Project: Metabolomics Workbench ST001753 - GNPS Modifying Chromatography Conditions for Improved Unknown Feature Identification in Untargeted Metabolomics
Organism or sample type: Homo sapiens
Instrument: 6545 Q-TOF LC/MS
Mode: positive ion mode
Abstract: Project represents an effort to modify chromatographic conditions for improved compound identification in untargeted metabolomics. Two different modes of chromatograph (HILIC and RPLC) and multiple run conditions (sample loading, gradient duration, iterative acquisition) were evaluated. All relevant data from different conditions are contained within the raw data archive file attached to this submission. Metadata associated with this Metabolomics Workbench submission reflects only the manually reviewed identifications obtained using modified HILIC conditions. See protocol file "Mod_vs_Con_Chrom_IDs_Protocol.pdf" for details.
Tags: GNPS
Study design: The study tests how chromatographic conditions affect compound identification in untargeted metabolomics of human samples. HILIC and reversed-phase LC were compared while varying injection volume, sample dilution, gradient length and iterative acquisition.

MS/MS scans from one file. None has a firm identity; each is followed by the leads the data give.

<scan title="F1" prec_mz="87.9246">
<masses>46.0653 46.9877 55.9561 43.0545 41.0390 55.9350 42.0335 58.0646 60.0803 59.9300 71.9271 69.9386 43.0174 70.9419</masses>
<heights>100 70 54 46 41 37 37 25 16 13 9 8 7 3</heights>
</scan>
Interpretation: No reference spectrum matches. Formula: undetermined. Mass differences fit CO to 59.9300.

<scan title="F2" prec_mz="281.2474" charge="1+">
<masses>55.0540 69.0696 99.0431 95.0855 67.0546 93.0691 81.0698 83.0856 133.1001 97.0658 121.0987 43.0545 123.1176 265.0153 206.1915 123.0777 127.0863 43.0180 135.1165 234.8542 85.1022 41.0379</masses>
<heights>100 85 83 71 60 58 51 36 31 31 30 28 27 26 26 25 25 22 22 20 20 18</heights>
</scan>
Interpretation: Likely formula C18H32O2 ([M+H]+, ion C18H33O2+).
Peak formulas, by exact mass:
  135.1165 = C10H15+ (C8H18O2 lost)
  133.1001 = C10H13+ (C8H20O2 lost)
  99.0431 = C5H7O2+ (C13H26 lost)
  95.0855 = C7H11+ (C11H22O2 lost)
  93.0691 = C7H9+ (C11H24O2 lost)
  83.0856 = C6H11+ (C12H22O2 lost)
  81.0698 = C6H9+
  69.0696 = C5H9+
  67.0546 = C5H7+
  55.0540 = C4H7+
  43.0545 = C3H7+
  43.0180 = C2H3O+
  41.0379 = C3H5+

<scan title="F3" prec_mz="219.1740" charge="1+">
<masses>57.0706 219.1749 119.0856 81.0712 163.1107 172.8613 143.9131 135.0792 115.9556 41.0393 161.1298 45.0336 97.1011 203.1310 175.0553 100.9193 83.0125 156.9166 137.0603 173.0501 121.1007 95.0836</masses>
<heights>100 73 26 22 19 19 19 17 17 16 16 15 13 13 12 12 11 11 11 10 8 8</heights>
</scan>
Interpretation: Likely formula C15H22O ([M+H]+, ion C15H23O+).
Peak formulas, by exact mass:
  219.1749 = C15H23O+ (precursor)
  163.1107 = C11H15O+ (C4H8 lost)
  135.0792 = C9H11O+ (C6H12 lost)
  121.1007 = C9H13+ (C6H10O lost)
  119.0856 = C9H11+ (C6H12O lost)
  97.1011 = C7H13+ (C8H10O lost)
  57.0706 = C4H9+ (C11H14O lost)
  45.0336 = C2H5O+ (C13H18 lost)
  41.0393 = C3H5+ (C12H18O lost)
